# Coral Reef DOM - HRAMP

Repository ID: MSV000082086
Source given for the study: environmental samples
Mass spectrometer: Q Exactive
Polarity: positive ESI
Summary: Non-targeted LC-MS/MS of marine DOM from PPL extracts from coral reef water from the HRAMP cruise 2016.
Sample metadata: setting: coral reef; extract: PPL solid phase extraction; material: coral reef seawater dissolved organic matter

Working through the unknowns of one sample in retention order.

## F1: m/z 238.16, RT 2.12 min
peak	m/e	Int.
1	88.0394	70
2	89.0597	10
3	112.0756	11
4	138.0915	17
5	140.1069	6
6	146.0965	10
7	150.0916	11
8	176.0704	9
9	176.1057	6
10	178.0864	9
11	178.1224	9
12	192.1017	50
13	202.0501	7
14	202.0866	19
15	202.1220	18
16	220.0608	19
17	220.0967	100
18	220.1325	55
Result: Low-mass fragments fit 146.0965 C10H12N+, 89.0597 C4H9O2+. No confident formula. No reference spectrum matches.

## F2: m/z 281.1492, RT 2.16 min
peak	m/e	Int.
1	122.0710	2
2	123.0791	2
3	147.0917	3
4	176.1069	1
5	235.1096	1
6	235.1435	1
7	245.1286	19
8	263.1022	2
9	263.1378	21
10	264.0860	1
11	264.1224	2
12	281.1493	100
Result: Low-mass fragments fit 147.0917 C9H11N2+, 122.0710 C6H8N3+. No confident formula. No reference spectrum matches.

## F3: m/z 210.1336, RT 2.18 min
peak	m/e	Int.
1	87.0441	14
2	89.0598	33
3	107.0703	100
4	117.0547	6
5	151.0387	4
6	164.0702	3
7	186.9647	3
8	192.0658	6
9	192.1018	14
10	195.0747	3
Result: Low-mass fragments fit 107.0703 C4H11O3+, 89.0598 C4H9O2+. Commonly read as 89.0598 (polyethylene glycol unit), though other structures fit. No confident formula. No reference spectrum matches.

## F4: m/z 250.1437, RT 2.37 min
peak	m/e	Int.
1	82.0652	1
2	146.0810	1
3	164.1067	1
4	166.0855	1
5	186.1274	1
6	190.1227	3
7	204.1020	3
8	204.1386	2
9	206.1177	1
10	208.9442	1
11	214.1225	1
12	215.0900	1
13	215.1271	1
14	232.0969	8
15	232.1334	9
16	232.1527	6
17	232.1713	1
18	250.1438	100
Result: Low-mass fragments fit 146.0810 C6H12NO3+, 82.0652 C5H8N+. No confident formula. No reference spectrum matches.

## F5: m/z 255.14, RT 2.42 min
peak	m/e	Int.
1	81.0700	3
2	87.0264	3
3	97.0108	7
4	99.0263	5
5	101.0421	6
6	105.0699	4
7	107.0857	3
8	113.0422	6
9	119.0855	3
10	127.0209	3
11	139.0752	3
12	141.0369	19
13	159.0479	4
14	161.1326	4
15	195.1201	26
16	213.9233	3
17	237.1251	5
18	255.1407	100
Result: Low-mass fragments fit 161.1326 C12H17+, 119.0855 C9H11+, 107.0857 C8H11+, 105.0699 C8H9+, 81.0700 C6H9+. No confident formula. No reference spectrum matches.

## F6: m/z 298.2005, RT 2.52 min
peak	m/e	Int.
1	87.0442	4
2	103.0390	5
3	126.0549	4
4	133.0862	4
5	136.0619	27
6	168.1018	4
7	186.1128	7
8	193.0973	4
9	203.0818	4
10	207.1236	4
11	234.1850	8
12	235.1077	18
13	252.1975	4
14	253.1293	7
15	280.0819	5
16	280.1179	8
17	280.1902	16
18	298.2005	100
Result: Low-mass fragments fit 136.0619 C5H6N5+, 133.0862 C6H13O3+, 126.0549 C6H8NO2+, 103.0390 C4H7O3+, 87.0442 C4H7O2+. Commonly read as 136.0619 (protonated adenine), 133.0862 (polyethylene glycol unit), though other structures fit. No confident formula. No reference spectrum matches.

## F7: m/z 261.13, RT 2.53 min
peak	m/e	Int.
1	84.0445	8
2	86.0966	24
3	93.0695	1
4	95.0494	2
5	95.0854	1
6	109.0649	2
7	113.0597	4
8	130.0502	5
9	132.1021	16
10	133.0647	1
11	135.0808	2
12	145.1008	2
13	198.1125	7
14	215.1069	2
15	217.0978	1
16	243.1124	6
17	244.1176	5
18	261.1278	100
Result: Low-mass fragments fit 145.1008 C11H13+, 135.0808 C9H11O+, 109.0649 C7H9O+, 95.0854 C7H11+, 95.0494 C6H7O+, 93.0695 C7H9+. No confident formula. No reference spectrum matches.

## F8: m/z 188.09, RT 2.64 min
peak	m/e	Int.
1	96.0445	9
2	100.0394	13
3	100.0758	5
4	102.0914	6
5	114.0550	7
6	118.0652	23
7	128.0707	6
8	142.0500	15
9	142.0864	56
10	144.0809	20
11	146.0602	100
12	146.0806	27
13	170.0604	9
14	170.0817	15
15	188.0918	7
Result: Low-mass fragments fit 146.0806 C6H12NO3+, 142.0864 C7H12NO2+, 142.0500 C6H8NO3+, 128.0707 C6H10NO2+, 114.0550 C5H8NO2+, 102.0914 C5H12NO+, 100.0758 C5H10NO+, 100.0394 C4H6NO2+, 96.0445 C5H6NO+. No confident formula. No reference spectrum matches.

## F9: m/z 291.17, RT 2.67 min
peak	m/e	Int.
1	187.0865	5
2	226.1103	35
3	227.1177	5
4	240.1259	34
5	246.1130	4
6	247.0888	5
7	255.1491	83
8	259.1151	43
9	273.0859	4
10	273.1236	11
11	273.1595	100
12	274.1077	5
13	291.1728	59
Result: No confident formula. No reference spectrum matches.

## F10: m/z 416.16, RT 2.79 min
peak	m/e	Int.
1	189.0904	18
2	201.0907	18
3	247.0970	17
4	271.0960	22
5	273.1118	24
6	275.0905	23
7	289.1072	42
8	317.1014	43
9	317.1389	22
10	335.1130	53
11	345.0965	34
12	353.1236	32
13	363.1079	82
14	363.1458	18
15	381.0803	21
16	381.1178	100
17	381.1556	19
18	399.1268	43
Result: No confident formula. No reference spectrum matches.

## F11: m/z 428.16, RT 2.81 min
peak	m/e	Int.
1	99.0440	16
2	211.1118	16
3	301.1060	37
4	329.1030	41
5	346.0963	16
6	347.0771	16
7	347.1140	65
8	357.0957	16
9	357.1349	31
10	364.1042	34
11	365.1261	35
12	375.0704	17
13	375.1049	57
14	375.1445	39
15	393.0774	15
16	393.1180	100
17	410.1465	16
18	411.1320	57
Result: Low-mass fragments fit 99.0440 C5H7O2+. No confident formula. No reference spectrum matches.

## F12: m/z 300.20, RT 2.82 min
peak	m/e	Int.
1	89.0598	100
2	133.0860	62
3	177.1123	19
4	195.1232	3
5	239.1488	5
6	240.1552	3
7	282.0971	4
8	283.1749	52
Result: Low-mass fragments fit 89.0598 C4H9O2+. Commonly read as 89.0598 (polyethylene glycol unit), though other structures fit. No confident formula. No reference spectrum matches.

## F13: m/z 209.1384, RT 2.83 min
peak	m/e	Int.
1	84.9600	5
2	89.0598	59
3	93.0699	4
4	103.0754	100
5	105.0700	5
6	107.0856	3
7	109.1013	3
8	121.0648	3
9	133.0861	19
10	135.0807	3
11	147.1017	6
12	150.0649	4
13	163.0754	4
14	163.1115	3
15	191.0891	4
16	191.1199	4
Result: Low-mass fragments fit 147.1017 C7H15O3+, 133.0861 C6H13O3+, 103.0754 C5H11O2+, 89.0598 C4H9O2+. Commonly read as 133.0861 (polyethylene glycol unit), 89.0598 (polyethylene glycol unit), though other structures fit. No confident formula. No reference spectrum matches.

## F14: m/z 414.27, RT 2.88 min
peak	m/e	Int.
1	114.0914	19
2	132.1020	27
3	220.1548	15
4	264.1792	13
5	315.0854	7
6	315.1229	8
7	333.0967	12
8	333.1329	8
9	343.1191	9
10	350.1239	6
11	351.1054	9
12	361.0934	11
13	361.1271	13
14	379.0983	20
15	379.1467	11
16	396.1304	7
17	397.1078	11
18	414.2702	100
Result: Low-mass fragments fit 132.1020 C6H14NO2+, 114.0914 C6H12NO+. No confident formula. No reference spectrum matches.

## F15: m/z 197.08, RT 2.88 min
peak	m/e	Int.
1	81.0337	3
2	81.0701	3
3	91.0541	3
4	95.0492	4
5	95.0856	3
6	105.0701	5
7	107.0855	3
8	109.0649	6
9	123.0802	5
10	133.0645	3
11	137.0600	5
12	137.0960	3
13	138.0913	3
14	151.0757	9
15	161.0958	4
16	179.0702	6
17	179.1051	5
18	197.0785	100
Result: Low-mass fragments fit 151.0757 C9H11O2+, 137.0960 C9H13O+, 109.0649 C7H9O+, 107.0855 C8H11+, 105.0701 C8H9+, 95.0856 C7H11+, 95.0492 C6H7O+, 91.0541 C7H7+, 81.0701 C6H9+, 81.0337 C5H5O+. Commonly read as 91.0541 (benzyl or tropylium), though other structures fit. No confident formula. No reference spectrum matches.

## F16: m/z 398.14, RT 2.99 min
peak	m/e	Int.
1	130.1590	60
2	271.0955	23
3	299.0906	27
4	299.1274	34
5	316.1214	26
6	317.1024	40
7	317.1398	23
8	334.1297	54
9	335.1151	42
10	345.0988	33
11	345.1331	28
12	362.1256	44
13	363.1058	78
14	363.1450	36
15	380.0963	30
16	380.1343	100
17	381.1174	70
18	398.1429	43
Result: Reads as calcium adduct ion (CaC13H30N2O7S+).

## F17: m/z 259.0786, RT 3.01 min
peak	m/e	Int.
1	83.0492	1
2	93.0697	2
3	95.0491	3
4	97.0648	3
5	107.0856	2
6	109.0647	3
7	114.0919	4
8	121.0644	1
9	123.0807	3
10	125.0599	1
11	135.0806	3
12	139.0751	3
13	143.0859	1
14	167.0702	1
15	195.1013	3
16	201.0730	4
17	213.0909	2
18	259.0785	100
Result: Low-mass fragments fit 143.0859 C11H11+, 135.0806 C9H11O+, 109.0647 C7H9O+, 107.0856 C8H11+, 97.0648 C6H9O+, 95.0491 C6H7O+, 93.0697 C7H9+, 83.0492 C5H7O+. No confident formula. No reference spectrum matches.

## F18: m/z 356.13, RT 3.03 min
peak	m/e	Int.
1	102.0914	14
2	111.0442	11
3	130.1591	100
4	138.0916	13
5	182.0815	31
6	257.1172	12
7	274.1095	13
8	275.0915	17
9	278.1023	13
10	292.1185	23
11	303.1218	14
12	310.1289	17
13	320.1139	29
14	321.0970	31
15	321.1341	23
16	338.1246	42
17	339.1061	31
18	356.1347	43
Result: Low-mass fragments fit 138.0916 C8H12NO+, 130.1591 C8H20N+, 111.0442 C6H7O2+, 102.0914 C5H12NO+. No confident formula. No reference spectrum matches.

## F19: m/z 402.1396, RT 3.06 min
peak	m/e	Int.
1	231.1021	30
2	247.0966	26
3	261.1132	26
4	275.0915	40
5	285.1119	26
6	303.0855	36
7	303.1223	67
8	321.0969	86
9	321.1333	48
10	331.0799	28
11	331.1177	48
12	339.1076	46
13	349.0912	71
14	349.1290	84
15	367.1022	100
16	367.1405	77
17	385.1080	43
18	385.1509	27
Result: No confident formula. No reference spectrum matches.

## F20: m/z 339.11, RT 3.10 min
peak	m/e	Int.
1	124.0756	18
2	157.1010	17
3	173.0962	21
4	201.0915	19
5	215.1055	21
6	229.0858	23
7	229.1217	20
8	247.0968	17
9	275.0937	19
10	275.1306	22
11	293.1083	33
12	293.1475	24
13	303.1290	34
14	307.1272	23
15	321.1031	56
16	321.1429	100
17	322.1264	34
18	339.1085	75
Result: Reads as calcium adduct ion (CaC14H20N4O2Na+).

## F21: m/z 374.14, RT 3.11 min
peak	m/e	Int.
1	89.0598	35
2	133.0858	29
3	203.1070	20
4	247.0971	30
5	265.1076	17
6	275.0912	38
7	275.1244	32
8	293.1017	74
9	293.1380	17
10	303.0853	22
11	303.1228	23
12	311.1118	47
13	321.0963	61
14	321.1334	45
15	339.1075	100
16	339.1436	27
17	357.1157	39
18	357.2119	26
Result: Reads as calcium adduct ion (CaC16H29NO4Cl+).

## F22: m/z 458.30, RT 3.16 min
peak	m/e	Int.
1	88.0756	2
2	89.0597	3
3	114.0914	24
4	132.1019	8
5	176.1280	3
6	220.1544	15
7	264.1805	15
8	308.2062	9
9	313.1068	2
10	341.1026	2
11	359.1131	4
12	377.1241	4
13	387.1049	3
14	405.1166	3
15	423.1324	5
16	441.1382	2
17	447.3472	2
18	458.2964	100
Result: Low-mass fragments fit 132.1019 C6H14NO2+, 114.0914 C6H12NO+, 89.0597 C4H9O2+, 88.0756 C4H10NO+. No confident formula. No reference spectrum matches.

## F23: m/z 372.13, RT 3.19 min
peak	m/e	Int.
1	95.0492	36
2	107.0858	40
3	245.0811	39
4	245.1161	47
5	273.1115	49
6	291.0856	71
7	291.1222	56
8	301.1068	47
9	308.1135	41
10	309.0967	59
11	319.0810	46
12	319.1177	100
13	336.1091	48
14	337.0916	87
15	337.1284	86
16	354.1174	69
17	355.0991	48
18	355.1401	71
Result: Low-mass fragments fit 107.0858 C8H11+, 95.0492 C6H7O+. No confident formula. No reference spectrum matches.

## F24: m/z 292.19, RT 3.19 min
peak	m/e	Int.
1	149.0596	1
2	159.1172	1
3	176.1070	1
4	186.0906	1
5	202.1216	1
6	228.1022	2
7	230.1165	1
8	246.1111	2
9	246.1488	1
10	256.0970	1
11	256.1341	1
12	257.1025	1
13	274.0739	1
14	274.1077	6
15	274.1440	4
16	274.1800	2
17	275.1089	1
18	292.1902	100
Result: Low-mass fragments fit 159.1172 C12H15+. No confident formula. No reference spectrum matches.

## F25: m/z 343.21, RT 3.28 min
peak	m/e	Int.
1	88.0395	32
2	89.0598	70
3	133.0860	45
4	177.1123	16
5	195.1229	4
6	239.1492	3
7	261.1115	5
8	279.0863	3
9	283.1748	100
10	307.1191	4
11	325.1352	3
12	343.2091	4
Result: Low-mass fragments fit 133.0860 C6H13O3+, 89.0598 C4H9O2+, 88.0395 C3H6NO2+. Commonly read as 133.0860 (polyethylene glycol unit), 89.0598 (polyethylene glycol unit), though other structures fit. No confident formula. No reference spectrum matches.
